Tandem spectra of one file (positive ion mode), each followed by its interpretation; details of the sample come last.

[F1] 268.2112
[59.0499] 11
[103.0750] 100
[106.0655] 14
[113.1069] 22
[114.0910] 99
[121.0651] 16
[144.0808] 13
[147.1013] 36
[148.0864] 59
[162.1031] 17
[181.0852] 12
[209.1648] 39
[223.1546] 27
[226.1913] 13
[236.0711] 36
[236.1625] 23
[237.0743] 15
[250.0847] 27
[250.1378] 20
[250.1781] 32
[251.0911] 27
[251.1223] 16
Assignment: Tentative composition C12H30NO5+. This ion alone may not settle the call. RT 206 s.

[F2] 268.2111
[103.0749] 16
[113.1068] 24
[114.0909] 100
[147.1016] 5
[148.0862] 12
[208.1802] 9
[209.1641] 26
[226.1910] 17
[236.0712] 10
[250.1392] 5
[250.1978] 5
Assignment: By mass alone: 113.1068 C6H13N2+. RT 208 s.

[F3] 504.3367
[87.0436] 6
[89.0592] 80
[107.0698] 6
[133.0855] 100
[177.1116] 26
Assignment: [M+NH4]+ of C22H46O11; best candidate, uncertain: CCOCCOCCOCCOCCOCCOCCOCCOCCOCCOCCO. Class: Organooxygen compounds. RT 219 s.
Ranked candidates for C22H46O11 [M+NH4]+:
CCOCCOCCOCCOCCOCCOCCOCCOCCOCCOCCO (0.64)
OCCOCCOCCOCCOCCCCOCCOCCOCCOCCOCCO (0.03)
none of these (0.33)
Peaks:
177.1116 = C8H17O4+
133.0855 = C6H13O3+
107.0698 = C4H11O3+
89.0592 = C4H9O2+
87.0436 = C4H7O2+

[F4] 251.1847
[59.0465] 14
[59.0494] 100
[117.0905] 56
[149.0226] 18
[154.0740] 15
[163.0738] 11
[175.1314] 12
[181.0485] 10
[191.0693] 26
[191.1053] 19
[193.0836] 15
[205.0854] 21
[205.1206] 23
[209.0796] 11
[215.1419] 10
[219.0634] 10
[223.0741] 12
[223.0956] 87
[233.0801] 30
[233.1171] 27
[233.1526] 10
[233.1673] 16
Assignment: Ion C12H27O5+, likely [M+H]+ of C12H26O5; structure open. RT 250 s.

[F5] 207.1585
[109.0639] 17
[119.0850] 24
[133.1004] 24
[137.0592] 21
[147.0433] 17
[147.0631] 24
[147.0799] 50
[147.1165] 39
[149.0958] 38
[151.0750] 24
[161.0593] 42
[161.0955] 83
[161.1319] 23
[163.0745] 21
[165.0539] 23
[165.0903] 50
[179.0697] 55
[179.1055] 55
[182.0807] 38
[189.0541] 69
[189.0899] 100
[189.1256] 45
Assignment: Composition C10H23O4+; not identified further. A better scan would help confirm this. RT 252 s.

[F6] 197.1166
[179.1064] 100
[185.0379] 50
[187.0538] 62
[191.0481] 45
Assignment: Ion C11H17O3+, likely [M+H]+ of C11H16O3; structure open. RT 255 s.

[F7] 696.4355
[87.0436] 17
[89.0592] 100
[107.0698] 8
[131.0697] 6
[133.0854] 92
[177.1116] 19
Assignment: [M+NH4]+ of C30H62O16, probably HO-PEG15-OH, OCCOCCOCCOCCOCCOCCOCCOCCOCCOCCOCCOCCOCCOCCOCCO. RT 267 s.
Ranked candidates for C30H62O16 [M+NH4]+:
HO-PEG15-OH, OCCOCCOCCOCCOCCOCCOCCOCCOCCOCCOCCOCCOCCOCCOCCO (0.89)
none of these (0.11)
Peaks:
177.1116 = C8H17O4+ from *CCOCCOCCOCCO
133.0854 = C6H13O3+ from *CCOCCOCCO
131.0697 = C6H11O3+
107.0698 = C4H11O3+ from *OCCOCCO
89.0592 = C4H9O2+ from *CCOCCO
87.0436 = C4H7O2+

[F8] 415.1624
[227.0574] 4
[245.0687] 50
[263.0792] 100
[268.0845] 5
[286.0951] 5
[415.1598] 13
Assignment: Reads as metal adduct ion. RT 271 s.

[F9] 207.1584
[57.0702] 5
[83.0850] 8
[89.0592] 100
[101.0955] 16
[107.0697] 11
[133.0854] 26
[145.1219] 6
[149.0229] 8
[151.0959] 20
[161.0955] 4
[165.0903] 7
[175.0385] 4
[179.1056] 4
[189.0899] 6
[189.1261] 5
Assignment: [M+H]+ of C10H22O4; best candidate, uncertain: Triethylene glycol monobutyl ether, CCCCOCCOCCOCCO. RT 286 s.
Ranked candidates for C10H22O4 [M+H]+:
Triethylene glycol monobutyl ether, CCCCOCCOCCOCCO (0.64)
none of these (0.36)
Peaks:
151.0959 = C6H15O4+ (C4H8 lost)
145.1219 = C8H17O2+ (C2H6O2 lost)
133.0854 = C6H13O3+ (C4H10O lost)
107.0697 = C4H11O3+
101.0955 = C6H13O+
89.0592 = C4H9O2+
83.0850 = C6H11+
57.0702 = C4H9+

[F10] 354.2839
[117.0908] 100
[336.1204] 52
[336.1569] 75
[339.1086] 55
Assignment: Composition C17H40NO6+; not identified further. A better scan would help confirm this. RT 298 s.

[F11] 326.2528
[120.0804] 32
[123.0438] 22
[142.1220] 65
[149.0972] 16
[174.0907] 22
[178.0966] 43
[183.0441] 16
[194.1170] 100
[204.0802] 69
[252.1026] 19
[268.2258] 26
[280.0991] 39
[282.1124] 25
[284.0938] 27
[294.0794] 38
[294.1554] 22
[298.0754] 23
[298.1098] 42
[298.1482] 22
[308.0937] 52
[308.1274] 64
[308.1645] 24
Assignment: Tentative composition C15H36NO6+. This ion alone may not settle the call. RT 300 s.

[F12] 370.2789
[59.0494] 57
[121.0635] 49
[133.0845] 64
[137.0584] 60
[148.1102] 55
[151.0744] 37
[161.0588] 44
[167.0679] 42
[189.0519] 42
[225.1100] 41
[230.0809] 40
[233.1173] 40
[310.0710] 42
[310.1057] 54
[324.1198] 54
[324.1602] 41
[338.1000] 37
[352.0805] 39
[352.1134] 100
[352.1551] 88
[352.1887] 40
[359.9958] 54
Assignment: Tentative composition C17H40NO7+. This ion alone may not settle the call. RT 309 s.

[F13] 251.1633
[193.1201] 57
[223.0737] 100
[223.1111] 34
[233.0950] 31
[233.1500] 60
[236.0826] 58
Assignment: Composition C15H23O3+; not identified further. A better scan would help confirm this. RT 381 s.

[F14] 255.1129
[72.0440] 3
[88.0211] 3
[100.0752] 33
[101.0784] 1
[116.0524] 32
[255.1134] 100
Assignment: [M+Na]+ of C10H20N2O2S; best candidate, uncertain: diethylcarbamothioyl N,N-diethylcarbamate, CCN(CC)C(=O)OC(=S)N(CC)CC. RT 384 s.
Peaks:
255.1134 = C10H20N2NaO2S+ precursor
116.0524 = C5H10NS+
100.0752 = C5H10NO+
88.0211 = C3H6NS+
72.0440 = C3H6NO+

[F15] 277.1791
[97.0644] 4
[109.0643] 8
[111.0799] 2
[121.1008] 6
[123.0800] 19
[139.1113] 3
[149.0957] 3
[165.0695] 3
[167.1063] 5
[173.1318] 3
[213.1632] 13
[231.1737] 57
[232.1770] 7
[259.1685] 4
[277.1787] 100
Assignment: [M+H]+ of C17H24O3; best candidate, uncertain: 13-Keto-8(14)-Podocarpen-18-oic acid, CC1(C(=O)O)CCCC2(C)C3CCC(=O)C=C3CCC12. RT 414 s.
Ranked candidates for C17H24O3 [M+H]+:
13-Keto-8(14)-Podocarpen-18-oic acid, CC1(C(=O)O)CCCC2(C)C3CCC(=O)C=C3CCC12 (0.59)
CC1(C(=O)O)CCC2C(CCC3=CC(=O)CCC32C)C1 (0.04)
CC(C)=C1CC(C)(C(=O)O)C23CCCC12CC(=O)CC3 (0.03)
none of these (0.34)
Peaks:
277.1787 = C17H25O3+ precursor
259.1685 = C17H23O2+ (H2O lost)
231.1737 = C16H23O+ (CH2O2 lost)
213.1632 = C16H21+ (CH2O2 + H2O lost)
173.1318 = C13H17+
167.1063 = C10H15O2+
149.0957 = C10H13O+
139.1113 = C9H15O+
123.0800 = C8H11O+
121.1008 = C9H13+
111.0799 = C7H11O+
109.0643 = C7H9O+
97.0644 = C6H9O+

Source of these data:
Source given for the study: environmental samples
Instrument: LTQ Orbitrap Elite
Material: sea spray aerosol on filter
Title: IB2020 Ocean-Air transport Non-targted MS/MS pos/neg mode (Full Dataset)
